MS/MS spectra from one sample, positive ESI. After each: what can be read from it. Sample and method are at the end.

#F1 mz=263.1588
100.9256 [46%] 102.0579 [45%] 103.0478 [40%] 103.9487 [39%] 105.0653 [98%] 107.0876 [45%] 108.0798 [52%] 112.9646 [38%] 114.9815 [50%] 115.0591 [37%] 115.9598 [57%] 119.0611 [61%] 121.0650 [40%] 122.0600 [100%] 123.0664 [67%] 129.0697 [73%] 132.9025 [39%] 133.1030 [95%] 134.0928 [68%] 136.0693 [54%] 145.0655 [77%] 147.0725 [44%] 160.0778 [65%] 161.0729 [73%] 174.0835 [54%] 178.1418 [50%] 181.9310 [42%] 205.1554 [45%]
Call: Fragments with one fitting formula: 129.0697 C10H9+. No formula scored well. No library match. tR 1325 s.

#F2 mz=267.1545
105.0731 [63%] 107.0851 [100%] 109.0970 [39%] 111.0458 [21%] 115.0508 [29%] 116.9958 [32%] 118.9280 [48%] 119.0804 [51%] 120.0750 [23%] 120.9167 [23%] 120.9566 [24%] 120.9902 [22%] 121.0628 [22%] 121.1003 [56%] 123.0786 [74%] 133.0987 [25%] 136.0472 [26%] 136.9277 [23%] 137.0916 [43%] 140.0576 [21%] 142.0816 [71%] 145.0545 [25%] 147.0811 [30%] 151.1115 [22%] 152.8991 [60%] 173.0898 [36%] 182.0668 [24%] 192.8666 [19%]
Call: No formula scored well. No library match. tR 1309 s.

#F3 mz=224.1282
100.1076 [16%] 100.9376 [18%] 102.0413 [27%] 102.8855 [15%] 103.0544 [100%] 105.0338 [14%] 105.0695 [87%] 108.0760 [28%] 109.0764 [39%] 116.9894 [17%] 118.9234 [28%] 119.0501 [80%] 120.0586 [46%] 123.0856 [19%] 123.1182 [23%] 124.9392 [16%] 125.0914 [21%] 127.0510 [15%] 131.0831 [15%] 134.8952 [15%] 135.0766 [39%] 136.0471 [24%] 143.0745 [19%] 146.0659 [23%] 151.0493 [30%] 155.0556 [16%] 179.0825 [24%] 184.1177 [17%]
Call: The ion is C12H18NO3+. Some main peaks are unassigned, so the spectrum may be mixed. tR 1317 s.

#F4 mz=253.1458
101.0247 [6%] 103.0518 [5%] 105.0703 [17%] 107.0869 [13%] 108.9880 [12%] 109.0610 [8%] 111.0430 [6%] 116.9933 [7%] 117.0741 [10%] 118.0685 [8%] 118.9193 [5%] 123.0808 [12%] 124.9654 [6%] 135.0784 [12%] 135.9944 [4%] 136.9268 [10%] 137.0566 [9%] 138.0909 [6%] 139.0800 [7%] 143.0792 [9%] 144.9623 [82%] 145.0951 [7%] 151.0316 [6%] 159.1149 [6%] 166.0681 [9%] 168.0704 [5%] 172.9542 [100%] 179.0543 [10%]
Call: Mass differences fit C6H10O4 to 107.0869. Fragments with one fitting formula: 105.0703 C8H9+. No formula scored well. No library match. tR 1314 s.

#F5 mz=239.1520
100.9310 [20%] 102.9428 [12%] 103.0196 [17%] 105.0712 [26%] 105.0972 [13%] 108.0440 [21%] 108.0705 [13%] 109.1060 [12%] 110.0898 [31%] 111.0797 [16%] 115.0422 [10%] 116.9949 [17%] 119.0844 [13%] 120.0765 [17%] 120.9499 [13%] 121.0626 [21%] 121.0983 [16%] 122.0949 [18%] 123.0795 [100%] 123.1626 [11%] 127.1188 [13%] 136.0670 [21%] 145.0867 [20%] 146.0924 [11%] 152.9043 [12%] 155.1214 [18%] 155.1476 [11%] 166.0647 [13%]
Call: Fragments with one fitting formula: 146.0924 C5H12N3O2+. No formula scored well. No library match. tR 1298 s.

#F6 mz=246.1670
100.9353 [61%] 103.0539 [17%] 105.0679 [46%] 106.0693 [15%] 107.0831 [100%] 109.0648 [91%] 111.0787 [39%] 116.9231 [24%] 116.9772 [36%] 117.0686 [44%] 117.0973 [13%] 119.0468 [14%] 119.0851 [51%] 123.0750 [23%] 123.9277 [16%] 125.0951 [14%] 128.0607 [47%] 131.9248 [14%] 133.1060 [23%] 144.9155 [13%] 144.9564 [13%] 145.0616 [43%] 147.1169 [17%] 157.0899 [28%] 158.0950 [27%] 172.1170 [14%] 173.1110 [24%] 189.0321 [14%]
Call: No formula scored well. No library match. tR 1301 s.

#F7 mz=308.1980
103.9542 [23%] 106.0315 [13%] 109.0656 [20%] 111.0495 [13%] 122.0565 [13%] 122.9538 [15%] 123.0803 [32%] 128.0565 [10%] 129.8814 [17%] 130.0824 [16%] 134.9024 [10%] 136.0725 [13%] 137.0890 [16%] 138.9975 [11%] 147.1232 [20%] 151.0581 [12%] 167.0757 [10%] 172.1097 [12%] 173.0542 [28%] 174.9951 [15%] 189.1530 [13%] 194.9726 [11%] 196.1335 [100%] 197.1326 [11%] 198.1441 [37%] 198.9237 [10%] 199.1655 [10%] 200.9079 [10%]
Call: No formula scored well. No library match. tR 1324 s.

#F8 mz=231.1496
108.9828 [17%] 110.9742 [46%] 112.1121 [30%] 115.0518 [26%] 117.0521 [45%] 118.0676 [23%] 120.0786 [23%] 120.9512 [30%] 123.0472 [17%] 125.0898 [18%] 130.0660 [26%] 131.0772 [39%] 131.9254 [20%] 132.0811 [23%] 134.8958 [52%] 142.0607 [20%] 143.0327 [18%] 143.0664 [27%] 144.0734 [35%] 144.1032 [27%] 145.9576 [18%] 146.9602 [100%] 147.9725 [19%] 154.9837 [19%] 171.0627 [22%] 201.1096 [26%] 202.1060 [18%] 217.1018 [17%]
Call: Fragments with one fitting formula: 132.0811 C9H10N+, 112.1121 C7H14N+. No formula scored well. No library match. tR 1299 s.

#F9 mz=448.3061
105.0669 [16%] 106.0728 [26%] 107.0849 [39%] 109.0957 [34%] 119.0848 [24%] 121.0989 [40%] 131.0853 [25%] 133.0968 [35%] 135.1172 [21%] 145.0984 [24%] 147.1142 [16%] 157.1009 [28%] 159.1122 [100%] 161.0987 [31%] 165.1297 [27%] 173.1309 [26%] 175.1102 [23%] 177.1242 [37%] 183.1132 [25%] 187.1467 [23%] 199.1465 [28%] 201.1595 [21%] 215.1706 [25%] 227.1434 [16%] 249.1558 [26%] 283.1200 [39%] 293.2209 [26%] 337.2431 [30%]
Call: Best ion formula, uncertain: C26H42NO5+. Some main peaks are unassigned, so the spectrum may be mixed. tR 1306 s.

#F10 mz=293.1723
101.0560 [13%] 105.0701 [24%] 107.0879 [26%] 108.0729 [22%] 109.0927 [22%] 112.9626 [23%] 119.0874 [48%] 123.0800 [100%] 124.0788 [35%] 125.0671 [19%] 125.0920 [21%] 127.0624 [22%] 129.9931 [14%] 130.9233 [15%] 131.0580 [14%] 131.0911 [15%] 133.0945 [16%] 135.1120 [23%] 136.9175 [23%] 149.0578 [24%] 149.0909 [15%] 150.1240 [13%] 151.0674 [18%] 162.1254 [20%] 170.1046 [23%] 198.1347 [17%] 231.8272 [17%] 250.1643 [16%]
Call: Fragments with one fitting formula: 150.1240 C5H16N3O2+. No formula scored well. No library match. tR 1323 s.

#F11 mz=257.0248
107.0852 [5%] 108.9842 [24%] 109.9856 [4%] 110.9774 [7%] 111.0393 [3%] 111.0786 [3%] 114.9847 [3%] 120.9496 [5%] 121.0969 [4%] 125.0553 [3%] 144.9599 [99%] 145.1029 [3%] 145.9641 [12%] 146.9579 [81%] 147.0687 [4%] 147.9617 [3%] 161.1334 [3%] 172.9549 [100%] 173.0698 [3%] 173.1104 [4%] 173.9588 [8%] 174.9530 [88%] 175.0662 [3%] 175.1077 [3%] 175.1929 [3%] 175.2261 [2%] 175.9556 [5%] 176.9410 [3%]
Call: Likely inorganic or metal-containing ion. (p = 0.80). tR 1318 s.

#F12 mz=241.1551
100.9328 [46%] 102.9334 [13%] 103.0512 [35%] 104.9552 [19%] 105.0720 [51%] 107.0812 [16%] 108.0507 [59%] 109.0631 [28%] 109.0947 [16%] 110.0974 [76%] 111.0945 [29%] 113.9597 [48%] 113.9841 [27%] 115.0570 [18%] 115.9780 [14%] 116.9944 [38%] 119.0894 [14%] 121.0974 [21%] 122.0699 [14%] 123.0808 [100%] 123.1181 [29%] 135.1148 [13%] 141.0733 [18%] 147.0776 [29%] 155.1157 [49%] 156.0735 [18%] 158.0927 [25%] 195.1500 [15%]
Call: Mass differences fit CH2O2 to 195.1500. Fragments with one fitting formula: 121.0974 C4H13N2O2+, 107.0812 C3H11N2O2+. No formula scored well. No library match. tR 1308 s.

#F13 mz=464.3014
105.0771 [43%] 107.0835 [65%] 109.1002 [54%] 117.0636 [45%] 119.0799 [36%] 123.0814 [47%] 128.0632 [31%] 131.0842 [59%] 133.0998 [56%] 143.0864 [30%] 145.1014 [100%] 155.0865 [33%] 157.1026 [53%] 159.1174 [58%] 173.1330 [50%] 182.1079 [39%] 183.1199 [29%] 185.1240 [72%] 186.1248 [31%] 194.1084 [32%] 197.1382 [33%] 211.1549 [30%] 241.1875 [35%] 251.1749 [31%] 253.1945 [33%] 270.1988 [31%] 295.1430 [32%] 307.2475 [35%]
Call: Best ion formula, uncertain: C26H42NO6+. tR 1305 s.

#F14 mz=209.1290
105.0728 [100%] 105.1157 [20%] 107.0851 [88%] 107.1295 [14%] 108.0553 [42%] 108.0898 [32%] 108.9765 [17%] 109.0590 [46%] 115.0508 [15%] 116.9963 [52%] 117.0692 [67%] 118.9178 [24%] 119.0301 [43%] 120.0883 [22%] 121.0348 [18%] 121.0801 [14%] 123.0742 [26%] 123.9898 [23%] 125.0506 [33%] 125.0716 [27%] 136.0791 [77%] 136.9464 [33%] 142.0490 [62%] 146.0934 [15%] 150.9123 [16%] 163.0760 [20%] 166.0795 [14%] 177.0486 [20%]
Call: Best ion formula, uncertain: C11H17N2O2+. This scan alone may not settle the call. Some main peaks are unassigned, so the spectrum may be mixed. tR 1297 s.

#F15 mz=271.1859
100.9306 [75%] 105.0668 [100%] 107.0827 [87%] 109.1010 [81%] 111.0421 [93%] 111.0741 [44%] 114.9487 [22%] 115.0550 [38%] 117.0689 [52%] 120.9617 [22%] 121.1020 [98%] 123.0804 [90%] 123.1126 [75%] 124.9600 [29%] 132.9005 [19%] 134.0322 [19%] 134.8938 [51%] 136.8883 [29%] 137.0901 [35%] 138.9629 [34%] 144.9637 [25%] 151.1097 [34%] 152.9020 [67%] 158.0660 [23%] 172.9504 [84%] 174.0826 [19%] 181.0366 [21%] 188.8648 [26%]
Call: No formula scored well. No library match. tR 1302 s.

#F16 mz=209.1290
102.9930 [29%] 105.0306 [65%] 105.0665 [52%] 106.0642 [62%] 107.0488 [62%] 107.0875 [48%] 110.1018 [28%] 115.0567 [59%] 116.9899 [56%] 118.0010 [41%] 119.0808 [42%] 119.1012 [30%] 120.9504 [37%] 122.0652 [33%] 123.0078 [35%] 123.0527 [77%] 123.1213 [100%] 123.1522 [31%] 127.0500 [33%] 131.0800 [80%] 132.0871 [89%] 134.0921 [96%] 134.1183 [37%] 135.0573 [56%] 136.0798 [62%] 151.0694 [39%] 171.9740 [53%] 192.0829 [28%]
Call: Best ion formula, uncertain: C11H17N2O2+. This scan alone may not settle the call. Some main peaks are unassigned, so the spectrum may be mixed. tR 1327 s.

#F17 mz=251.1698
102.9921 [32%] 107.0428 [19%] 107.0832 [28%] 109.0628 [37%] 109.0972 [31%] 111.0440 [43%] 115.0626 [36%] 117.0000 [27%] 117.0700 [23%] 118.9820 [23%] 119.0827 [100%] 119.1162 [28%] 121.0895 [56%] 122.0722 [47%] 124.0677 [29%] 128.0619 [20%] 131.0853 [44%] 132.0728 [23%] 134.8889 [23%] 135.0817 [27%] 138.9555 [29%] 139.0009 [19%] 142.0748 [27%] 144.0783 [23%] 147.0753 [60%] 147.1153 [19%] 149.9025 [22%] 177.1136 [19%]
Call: No formula scored well. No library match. tR 1315 s.

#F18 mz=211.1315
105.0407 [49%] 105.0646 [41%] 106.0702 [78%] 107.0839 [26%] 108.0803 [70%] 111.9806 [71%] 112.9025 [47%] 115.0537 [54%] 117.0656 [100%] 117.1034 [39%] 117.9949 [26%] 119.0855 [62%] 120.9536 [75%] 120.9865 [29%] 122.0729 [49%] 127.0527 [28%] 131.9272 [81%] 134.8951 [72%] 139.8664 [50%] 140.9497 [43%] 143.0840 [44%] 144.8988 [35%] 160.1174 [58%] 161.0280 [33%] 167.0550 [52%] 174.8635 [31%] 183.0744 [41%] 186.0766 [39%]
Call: The ion at 106.0702 would be the monomer if this is a proton-bound dimer. Fragments with one fitting formula: 119.0855 C9H11+. No formula scored well. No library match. tR 1313 s.

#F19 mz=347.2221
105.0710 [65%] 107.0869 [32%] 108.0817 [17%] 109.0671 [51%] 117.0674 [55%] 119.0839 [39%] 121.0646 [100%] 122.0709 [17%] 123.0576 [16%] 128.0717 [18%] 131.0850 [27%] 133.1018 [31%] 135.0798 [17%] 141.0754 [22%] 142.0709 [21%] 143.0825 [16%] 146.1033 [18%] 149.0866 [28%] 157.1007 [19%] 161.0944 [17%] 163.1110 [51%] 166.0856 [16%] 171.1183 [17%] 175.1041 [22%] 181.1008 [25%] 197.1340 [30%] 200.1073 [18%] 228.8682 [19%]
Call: [M+H]+ of C21H30O4; a weak lead is Corticosterone, CC12CCC(=O)C=C1CCC1C2C(O)CC2(C)C(C(=O)CO)CCC12 or something close to it. Some main peaks are unassigned, so the spectrum may be mixed. tR 1304 s.

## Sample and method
Listed for the study as a whole: rat, mouse
Acquired on: 6530 QTOF/MS
Preparation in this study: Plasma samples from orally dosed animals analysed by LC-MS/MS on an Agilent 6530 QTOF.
Run details: material: plasma; time: 2 h
Data set: sildenafil oral dosing in vivo data at rat, mouse
Keywords: sildenafil, in vivo, oral dosing, rat, mouse
